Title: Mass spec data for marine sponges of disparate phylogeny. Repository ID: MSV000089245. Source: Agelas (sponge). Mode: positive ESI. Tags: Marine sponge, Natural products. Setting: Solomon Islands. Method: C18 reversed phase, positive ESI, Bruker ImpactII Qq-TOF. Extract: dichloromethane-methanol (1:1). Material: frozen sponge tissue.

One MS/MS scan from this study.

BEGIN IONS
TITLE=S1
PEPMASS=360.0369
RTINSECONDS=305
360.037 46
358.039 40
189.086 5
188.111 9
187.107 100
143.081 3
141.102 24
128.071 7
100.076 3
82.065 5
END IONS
Low-mass fragments fit 128.071 C6H10NO2+, 82.065 C5H8N+.
